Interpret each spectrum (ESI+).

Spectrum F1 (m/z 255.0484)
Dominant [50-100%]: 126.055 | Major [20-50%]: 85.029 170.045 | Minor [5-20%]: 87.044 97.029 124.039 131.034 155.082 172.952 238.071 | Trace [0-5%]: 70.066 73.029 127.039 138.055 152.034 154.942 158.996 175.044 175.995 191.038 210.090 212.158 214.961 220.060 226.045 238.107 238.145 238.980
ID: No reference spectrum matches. No confident formula. Fragments with one fitting formula: 131.034 C5H7O4+, 124.039 C6H6NO2+, 97.029 C5H5O2+, 87.044 C4H7O2+, 85.029 C4H5O2+. Observed at 0.4 min.

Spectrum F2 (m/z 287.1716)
Dominant [50-100%]: 189.007 287.171 [precursor] | Major [20-50%]: 113.060 [C6H9O2+ loss of C6H14N4O2] 158.092 [C6H12N3O2+ loss of C6H11NO2] 175.119 [C6H15N4O2+ loss of C6H8O2] 207.018 | Minor [5-20%]: 56.965 60.056 70.065 [C4H8N+] 99.044 [C5H7O2+ loss of C7H16N4O2] 112.087 [C5H10N3+ loss of C7H13NO4] 115.087 [C5H11N2O+ loss of C7H12N2O3] 116.071 [C5H10NO2+ loss of C7H13N3O2] 130.098 [C5H12N3O+ loss of C7H11NO3] 163.028 170.997 172.954 173.012 175.045 [C4H7N4O4+ loss of C8H16] 186.077 [C8H12NO4+ loss of C4H11N3] 189.043 191.023 207.054 208.143 269.160 [C12H21N4O3+ loss of H2O] | Trace [0-5%]: 199.046 269.063 270.146
ID: Likely formula C12H22N4O4 ([M+H]+, ion C12H23N4O4+). Likely class: Carboxylic acids and derivatives. Confidence 0.93. Observed at 0.4 min.
Ranked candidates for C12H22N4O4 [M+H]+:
- 12% CC(=O)CCCC(=O)NC(CCCNC(=N)N)C(=O)O (in silico)
- 88% none of these

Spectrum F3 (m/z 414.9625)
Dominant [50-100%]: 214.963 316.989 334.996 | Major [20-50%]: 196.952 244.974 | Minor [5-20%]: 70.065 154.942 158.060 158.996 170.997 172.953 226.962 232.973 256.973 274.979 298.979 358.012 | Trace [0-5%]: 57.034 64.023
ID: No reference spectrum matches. No confident formula. Neutral losses: HPO3 to 334.996. Fragments with one fitting formula: 158.060 C10H8NO+, 70.065 C4H8N+. Observed at 0.5 min.

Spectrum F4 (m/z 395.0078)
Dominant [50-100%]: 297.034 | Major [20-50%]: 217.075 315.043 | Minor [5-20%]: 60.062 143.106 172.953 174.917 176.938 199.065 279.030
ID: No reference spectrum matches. No confident formula. Neutral losses: HPO3 to 315.043. Fragments with one fitting formula: 143.106 C8H15O2+. Observed at 0.8 min.

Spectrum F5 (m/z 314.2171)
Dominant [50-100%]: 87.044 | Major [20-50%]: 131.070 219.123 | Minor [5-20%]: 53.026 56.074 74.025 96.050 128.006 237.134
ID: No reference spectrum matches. No confident formula. Fragments with one fitting formula: 87.044 C4H7O2+. Observed at 0.9 min.

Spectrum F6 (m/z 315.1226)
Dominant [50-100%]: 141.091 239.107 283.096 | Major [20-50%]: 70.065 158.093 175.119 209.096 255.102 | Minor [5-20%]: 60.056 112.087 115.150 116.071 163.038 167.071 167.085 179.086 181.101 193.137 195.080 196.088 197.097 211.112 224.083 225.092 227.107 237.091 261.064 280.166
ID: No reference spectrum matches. No confident formula. Neutral losses: CH4O to 283.096, C2H4O2 to 255.102. Fragments with one fitting formula: 158.093 C6H12N3O2+, 141.091 C8H13O2+, 116.071 C5H10NO2+, 112.087 C5H10N3+, 70.065 C4H8N+. Possible markers: 70.065 (proline immonium). Observed at 2.2 min.

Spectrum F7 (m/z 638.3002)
Dominant [50-100%]: 69.034 [C4H5O+] 201.127 [C14H17O+] | Major [20-50%]: 129.055 [C6H9O3+] 183.117 [C14H15+] 261.149 [C16H21O3+] | Minor [5-20%]: 67.055 [C5H7+] 79.054 [C6H7+] 81.034 [C5H5O+] 81.070 [C6H9+] 91.054 [C7H7+] 93.070 [C7H9+] 95.049 [C6H7O+] 105.070 [C8H9+] 107.049 [C7H7O+] 117.070 [C9H9+] 119.086 [C9H11+] 121.064 [C8H9O+] 129.070 [C10H9+] 131.085 [C10H11+] 133.101 [C10H13+] 141.070 [C11H9+] 155.086 [C12H11+] 157.101 [C12H13+] 159.080 [C11H11O+] 184.073 | Trace [0-5%]: 83.049 [C5H7O+] 109.065 [C7H9O+] 173.133
ID: Ion formula probably C28H48NO15+. Confidence 0.56. Observed at 3.6 min.

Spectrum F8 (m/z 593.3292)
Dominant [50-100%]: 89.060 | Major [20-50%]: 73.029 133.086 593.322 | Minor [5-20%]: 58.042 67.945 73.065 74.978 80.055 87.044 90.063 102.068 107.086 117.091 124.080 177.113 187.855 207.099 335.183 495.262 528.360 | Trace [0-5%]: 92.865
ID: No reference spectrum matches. Formula candidates: C30H50NaO10+ (score 0.20, explains 67%). Fragments with one fitting formula: 133.086 C6H13O3+, 117.091 C6H13O2+, 107.086 C8H11+, 89.060 C4H9O2+, 87.044 C4H7O2+, 73.065 C4H9O+, 73.029 C3H5O2+. Possible markers: 133.086 (polyethylene glycol unit), 89.060 (polyethylene glycol unit). Observed at 3.7 min.

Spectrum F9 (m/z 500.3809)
Dominant [50-100%]: 59.050 [C3H7O+] | Major [20-50%]: 117.091 [C6H13O2+] | Minor [5-20%]: 57.034 [C3H5O+] 175.133 [C9H19O3+] | Trace [0-5%]: 99.081 101.096 115.076 233.175 [C12H25O4+] 291.217 483.353
ID: Likely PPG (8), CC(O)COC(C)COC(C)COC(C)COC(C)COC(C)COC(C)COC(C)CO (C24H50O9, [M+NH4]+). Likely class: Organooxygen compounds. Confidence 0.72. Observed at 4.0 min.
Ranked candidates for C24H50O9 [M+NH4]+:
- 72% PPG (8), CC(O)COC(C)COC(C)COC(C)COC(C)COC(C)COC(C)COC(C)CO
- 6% CC(O)COC(C)COC(C)COC(C)COCC(C)OCC(C)OCC(C)OCC(C)O
- 22% none of these

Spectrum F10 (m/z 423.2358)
Dominant [50-100%]: 423.234 [precursor] | Minor [5-20%]: 67.055 [C5H7+] 81.070 [C6H9+] 83.049 [C5H7O+] 83.086 [C6H11+] 93.069 [C7H9+] 95.086 [C7H11+] 109.101 [C8H13+] 113.060 [C6H9O2+] 125.096 [C8H13O+] 149.096 [C10H13O+] 183.117 [C14H15+] 195.099 [C9H16NaO3+] 251.125 [C12H20NaO4+ loss of C9H16O3] | Trace [0-5%]: 71.049 [C4H7O+] 71.086 [C5H11+] 123.042 [C5H8NaO2+] 127.112 [C8H15O+] 170.942 410.273
ID: Ion formula probably C21H36NaO7+. A better scan would help confirm this. Confidence 0.69. Observed at 4.5 min.

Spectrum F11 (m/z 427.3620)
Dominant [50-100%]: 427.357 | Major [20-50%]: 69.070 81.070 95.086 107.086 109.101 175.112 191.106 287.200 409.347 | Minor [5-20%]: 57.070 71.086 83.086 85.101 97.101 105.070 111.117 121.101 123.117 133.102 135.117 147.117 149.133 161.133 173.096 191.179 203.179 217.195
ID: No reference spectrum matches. No confident formula. Fragments with one fitting formula: 161.133 C12H17+, 149.133 C11H17+, 147.117 C11H15+, 135.117 C10H15+, 133.102 C10H13+, 123.117 C9H15+, 121.101 C9H13+, 111.117 C8H15+, 109.101 C8H13+, 107.086 C8H11+, 105.070 C8H9+, 97.101 C7H13+, 95.086 C7H11+, 85.101 C6H13+, 83.086 C6H11+, 81.070 C6H9+, 71.086 C5H11+, 69.070 C5H9+, 57.070 C4H9+. Observed at 6.8 min.

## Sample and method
Species: Homo sapiens
Mass spectrometer: Q Exactive
Method: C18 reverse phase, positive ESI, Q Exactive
Extract: ethanol-water (1:1)
Material: nasal cavity swab
Clinical group: Staphylococcus aureus device infection
Time: day 7
Treatment: bacteriophage therapy with antibiotics
Data set: Bacteriophage
